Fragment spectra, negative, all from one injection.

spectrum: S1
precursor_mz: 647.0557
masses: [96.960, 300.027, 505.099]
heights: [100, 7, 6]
Likely inorganic or metal-containing ion. CE 27.5.

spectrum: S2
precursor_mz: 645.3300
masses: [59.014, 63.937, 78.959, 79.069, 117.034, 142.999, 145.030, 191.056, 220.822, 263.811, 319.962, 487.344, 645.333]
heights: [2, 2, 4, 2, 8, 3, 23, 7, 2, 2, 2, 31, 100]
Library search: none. Ranked ion formulas (unconfirmed): C32H55O9P2- (score 0.32, explains 80%); C34H50N2O8P- (score 0.11, explains 80%). Low-mass fragments fit 142.999 C5H3O5-, 59.014 C2H3O2-. CE 27.5.

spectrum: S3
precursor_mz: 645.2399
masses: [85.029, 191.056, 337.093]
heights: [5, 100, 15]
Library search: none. Ranked ion formulas (unconfirmed): C29H41O16- (score 0.80, explains 95%); C30H37N4O12- (score 0.09, explains 95%). Under C29H41O16-: fragment formulas: 337.093 C16H17O8-, 191.056 C7H11O6-, 85.029 C4H5O2-. CE 27.5.

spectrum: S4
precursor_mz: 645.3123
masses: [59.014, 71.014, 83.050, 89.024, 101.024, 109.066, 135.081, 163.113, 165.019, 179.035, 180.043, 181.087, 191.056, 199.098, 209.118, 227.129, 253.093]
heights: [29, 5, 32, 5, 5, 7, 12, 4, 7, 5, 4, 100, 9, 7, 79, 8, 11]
Ion formula probably C31H49O14-. CE 27.5.
Peak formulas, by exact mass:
- m/z 253.093 C9H17O8-
- m/z 227.129 C12H19O4-
- m/z 209.118 C12H17O3-
- m/z 199.098 C10H15O4-
- m/z 191.056 C7H11O6-
- m/z 181.087 C10H13O3-
- m/z 179.035 C9H7O4-
- m/z 165.019 C8H5O4-
- m/z 163.113 C11H15O-
- m/z 135.081 C9H11O-
- m/z 109.066 C7H9O-
- m/z 101.024 C4H5O3-
- m/z 89.024 C3H5O3-
- m/z 83.050 C5H7O-
- m/z 71.014 C3H3O2-
- m/z 59.014 C2H3O2-

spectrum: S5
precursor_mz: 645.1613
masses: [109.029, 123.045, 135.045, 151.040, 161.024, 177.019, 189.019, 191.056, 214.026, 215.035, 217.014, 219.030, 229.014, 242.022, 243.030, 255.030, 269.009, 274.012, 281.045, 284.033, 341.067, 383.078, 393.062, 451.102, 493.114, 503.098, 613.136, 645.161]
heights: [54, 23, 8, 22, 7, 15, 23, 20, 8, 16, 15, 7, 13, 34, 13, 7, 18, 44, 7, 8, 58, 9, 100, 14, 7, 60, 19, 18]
Ion formula probably C34H29O13-. CE 27.5.
Peak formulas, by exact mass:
- m/z 645.161 C34H29O13- (precursor)
- m/z 613.136 C33H25O12- (CH4O lost)
- m/z 503.098 C27H19O10- (C7H10O3 lost)
- m/z 493.114 C26H21O10- (C8H8O3 lost)
- m/z 451.102 C24H19O9- (C10H10O4 lost)
- m/z 393.062 C21H13O8-
- m/z 383.078 C20H15O8-
- m/z 341.067 C18H13O7-
- m/z 281.045 C16H9O5-
- m/z 243.030 C13H7O5-
- m/z 219.030 C11H7O5-
- m/z 215.035 C12H7O4-
- m/z 191.056 C7H11O6-
- m/z 177.019 C9H5O4-
- m/z 161.024 C9H5O3-
- m/z 151.040 C8H7O3-
- m/z 135.045 C8H7O2-
- m/z 123.045 C7H7O2-
- m/z 109.029 C6H5O2-

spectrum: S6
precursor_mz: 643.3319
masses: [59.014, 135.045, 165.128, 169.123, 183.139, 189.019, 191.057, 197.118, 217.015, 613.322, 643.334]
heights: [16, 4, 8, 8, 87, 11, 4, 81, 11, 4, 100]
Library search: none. Formula: undetermined. Low-mass fragments fit 169.123 C10H17O2-, 165.128 C11H17O-, 59.014 C2H3O2-. CE 27.5.

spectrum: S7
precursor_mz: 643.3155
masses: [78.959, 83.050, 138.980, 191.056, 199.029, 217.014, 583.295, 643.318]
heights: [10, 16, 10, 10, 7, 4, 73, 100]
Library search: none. Formula: undetermined. Precursor loses C2H4O2 to 583.295. Low-mass fragments fit 83.050 C5H7O-. CE 27.5.

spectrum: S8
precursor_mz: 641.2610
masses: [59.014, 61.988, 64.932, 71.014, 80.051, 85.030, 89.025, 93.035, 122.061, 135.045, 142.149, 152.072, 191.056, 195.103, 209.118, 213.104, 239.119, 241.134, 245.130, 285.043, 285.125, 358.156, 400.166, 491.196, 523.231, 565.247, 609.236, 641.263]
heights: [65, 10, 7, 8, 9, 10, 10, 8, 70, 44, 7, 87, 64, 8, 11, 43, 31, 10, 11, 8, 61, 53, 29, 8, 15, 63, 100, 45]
Tentatively Ep-PxB-6, C=CC1=C(C)C(=Cc2[nH]c(C3c4[nH]c(Cc5[nH]c(C=O)c(C)c5CCO)c(C)c4C(=O)C3C(=O)OC)c(CCC(=O)O)c2C)NC1=O or a related isomer (C35H38N4O8, [M-H]-). CE 27.5.
Peak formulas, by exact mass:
- m/z 641.263 C35H37N4O8- (precursor)
- m/z 609.236 C34H33N4O7- (CH4O lost)
- m/z 523.231 C28H33N3O7-•
- m/z 491.196 C31H27N2O4- (C4H10N2O4 lost)
- m/z 400.166 C24H22N3O3-
- m/z 358.156 C22H20N3O2-
- m/z 285.125 C16H17N2O3-
- m/z 245.130 C14H17N2O2-
- m/z 241.134 C15H17N2O-
- m/z 239.119 C15H15N2O-
- m/z 213.104 C13H13N2O-
- m/z 209.118 C12H17O3-
- m/z 195.103 C11H15O3-
- m/z 191.056 C7H11O6-
- m/z 152.072 C8H10NO2-
- m/z 135.045 C8H7O2-
- m/z 122.061 C7H8NO-
- m/z 93.035 C6H5O-
- m/z 89.025 C3H5O3-
- m/z 85.030 C4H5O2-
- m/z 80.051 C5H6N-
- m/z 71.014 C3H3O2-
- m/z 59.014 C2H3O2-
Ranked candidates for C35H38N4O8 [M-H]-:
- Ep-PxB-6, C=CC1=C(C)C(=Cc2[nH]c(C3c4[nH]c(Cc5[nH]c(C=O)c(C)c5CCO)c(C)c4C(=O)C3C(=O)OC)c(CCC(=O)O)c2C)NC1=O 25%
- not listed 75%

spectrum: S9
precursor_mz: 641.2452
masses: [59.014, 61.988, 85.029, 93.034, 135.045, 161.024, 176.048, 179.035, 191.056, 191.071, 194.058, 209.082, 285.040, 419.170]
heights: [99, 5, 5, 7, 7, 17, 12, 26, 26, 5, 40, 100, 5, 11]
Ion C30H41O15-, likely [M+CH3COO]- of C28H38O13; structure open. CE 27.5.
Peak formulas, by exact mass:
- m/z 419.170 C22H27O8-
- m/z 285.040 C15H9O6-
- m/z 209.082 C11H13O4-
- m/z 194.058 C10H10O4-•
- m/z 191.071 C11H11O3-
- m/z 191.056 C7H11O6-
- m/z 179.035 C9H7O4-
- m/z 176.048 C10H8O3-•
- m/z 161.024 C9H5O3-
- m/z 135.045 C8H7O2-
- m/z 93.034 C6H5O-
- m/z 85.029 C4H5O2-
- m/z 59.014 C2H3O2-
Ranked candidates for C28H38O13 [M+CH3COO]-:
- COc1cc(C=CCO)cc(OC)c1OC(C)C(O)c1cc(OC)c(OC2OC(CO)C(O)C(O)C2O)c(OC)c1 22%
- COc1cc(C=CCO)cc(OC)c1OC(CO)Cc1cc(OC)c(OC2OC(CO)C(O)C(O)C2O)c(OC)c1 (in silico) 9%
- not listed 69%

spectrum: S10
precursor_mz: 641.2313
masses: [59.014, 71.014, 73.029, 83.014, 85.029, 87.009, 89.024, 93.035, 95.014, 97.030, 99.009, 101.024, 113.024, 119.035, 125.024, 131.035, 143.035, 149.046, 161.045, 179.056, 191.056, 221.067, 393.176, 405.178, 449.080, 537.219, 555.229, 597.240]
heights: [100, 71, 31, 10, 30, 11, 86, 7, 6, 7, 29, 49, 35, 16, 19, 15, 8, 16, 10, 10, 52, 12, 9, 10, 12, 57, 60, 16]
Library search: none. Ranked ion formulas (unconfirmed): C25H42N2O15P- (score 0.13, explains 100%); C37H38O8P- (score 0.11, explains 100%). Low-mass fragments fit 161.045 C6H9O5-, 149.046 C5H9O5-, 143.035 C6H7O4-, 131.035 C5H7O4-, 125.024 C6H5O3-, 119.035 C4H7O4-, 113.024 C5H5O3-, 101.024 C4H5O3-, 99.009 C4H3O3-, 97.030 C5H5O2-, 95.014 C5H3O2-, 93.035 C6H5O-, 89.024 C3H5O3-, 87.009 C3H3O3-, 85.029 C4H5O2-, 83.014 C4H3O2-, 73.029 C3H5O2-, 71.014 C3H3O2-, 59.014 C2H3O2-. Possible markers: 113.024 (hexuronic acid or hexose fragment), 89.024 (lactate). CE 27.5.

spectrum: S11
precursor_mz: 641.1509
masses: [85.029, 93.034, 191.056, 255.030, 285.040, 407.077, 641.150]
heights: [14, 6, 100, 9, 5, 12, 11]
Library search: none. Ranked ion formulas (unconfirmed): C31H29O15- (score 0.73, explains 97%); C32H33O10S2- (score 0.08, explains 100%). Top candidate: [M-H]- of C31H30O15. Under C31H29O15-: main product ions: 407.077 C22H15O8-, 285.040 C15H9O6-, 191.056 C7H11O6-, 93.034 C6H5O-, 85.029 C4H5O2-. CE 27.5.

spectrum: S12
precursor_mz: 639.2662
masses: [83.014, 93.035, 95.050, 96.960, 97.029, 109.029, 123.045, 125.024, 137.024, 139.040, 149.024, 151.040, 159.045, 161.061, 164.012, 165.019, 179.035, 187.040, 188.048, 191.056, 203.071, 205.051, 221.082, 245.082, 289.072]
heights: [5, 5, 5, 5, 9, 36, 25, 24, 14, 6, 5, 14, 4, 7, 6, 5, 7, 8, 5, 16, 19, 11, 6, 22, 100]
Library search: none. Ranked ion formulas (unconfirmed): C28H47O14S- (score 0.38, explains 100%); C31H43O14- (score 0.24, explains 97%). Low-mass fragments fit 139.040 C7H7O3-, 125.024 C6H5O3-, 123.045 C7H7O2-, 109.029 C6H5O2-, 97.029 C5H5O2-. CE 27.5.

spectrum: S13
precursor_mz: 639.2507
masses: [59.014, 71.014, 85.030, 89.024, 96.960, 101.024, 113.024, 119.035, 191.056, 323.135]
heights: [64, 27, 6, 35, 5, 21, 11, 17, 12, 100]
Ion formula probably C27H43O17-. CE 27.5.
Peak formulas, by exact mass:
- m/z 323.135 C13H23O9-
- m/z 191.056 C7H11O6-
- m/z 119.035 C4H7O4-
- m/z 113.024 C5H5O3-
- m/z 101.024 C4H5O3-
- m/z 89.024 C3H5O3-
- m/z 85.030 C4H5O2-
- m/z 71.014 C3H3O2-
- m/z 59.014 C2H3O2-

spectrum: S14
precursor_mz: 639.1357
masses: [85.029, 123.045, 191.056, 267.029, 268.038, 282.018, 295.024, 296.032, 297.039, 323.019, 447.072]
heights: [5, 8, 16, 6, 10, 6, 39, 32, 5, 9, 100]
Ion C31H27O15-, likely [M-H]- of C31H28O15; structure open. CE 27.5.
Peak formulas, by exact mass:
- m/z 447.072 C24H15O9- (C7H12O6 lost)
- m/z 297.039 C16H9O6-
- m/z 268.038 C15H8O5-•
- m/z 191.056 C7H11O6-
- m/z 123.045 C7H7O2-
- m/z 85.029 C4H5O2-

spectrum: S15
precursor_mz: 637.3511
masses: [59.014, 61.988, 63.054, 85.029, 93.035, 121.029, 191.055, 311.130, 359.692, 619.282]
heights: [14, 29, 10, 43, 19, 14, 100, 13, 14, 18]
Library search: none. Formula: undetermined. Low-mass fragments fit 93.035 C6H5O-, 85.029 C4H5O2-, 59.014 C2H3O2-. Possible markers: 93.035 (phenolate). CE 27.5.

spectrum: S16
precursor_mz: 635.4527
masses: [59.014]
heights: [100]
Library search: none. Ranked ion formulas (unconfirmed): C37H63O8- (score 0.62, explains 100%). Top candidate: [M-H]- of C37H64O8. Low-mass fragments fit 59.014 C2H3O2-. CE 27.5.

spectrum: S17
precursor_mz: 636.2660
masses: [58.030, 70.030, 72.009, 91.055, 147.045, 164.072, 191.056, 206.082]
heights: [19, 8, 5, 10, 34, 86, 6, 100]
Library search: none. Ranked ion formulas (unconfirmed): C31H42NO13- (score 0.56, explains 97%). Top candidate: [M-H]- of C31H43NO13. Under C31H42NO13-: fragments: 206.082 C11H12NO3-, 191.056 C7H11O6-, 164.072 C9H10NO2-, 147.045 C9H7O2-, 91.055 C7H7-, 72.009 C2H2NO2-, 70.030 C3H4NO-, 58.030 C2H4NO-. CE 27.5.

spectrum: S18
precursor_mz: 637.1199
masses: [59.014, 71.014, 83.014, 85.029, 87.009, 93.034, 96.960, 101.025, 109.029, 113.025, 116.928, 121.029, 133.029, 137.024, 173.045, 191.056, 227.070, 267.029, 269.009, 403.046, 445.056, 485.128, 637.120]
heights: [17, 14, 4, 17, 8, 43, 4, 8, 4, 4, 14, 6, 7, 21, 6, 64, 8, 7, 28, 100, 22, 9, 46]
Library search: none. Ranked ion formulas (unconfirmed): C31H25O15- (score 0.60, explains 92%); C19H29N2O22- (score 0.34, explains 92%). Top candidate: [M-H]- of C31H26O15. Under C31H25O15-: fragment formulas: 445.056 C24H13O9-, 227.070 C14H11O3-, 191.056 C7H11O6-, 173.045 C7H9O5-, 137.024 C7H5O3-, 133.029 C8H5O2-, 121.029 C7H5O2-, 113.025 C5H5O3-, 109.029 C6H5O2-, 101.025 C4H5O3-, 93.034 C6H5O-, 87.009 C3H3O3-, 85.029 C4H5O2-, 83.014 C4H3O2-, 71.014 C3H3O2-, 59.014 C2H3O2-. CE 27.5.

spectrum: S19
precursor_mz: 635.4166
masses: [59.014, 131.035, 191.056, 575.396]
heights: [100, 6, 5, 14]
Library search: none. Ranked ion formulas (unconfirmed): C36H59O9- (score 0.41, explains 86%). Precursor loses C2H4O2 to 575.396. Low-mass fragments fit 131.035 C5H7O4-, 59.014 C2H3O2-. CE 27.5.

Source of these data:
Organism listed for the study: Nerium oleander
Instrument: Q Exactive
Study: Reference metabolome of Nerium oleander, several tissues, redundant spectra removed
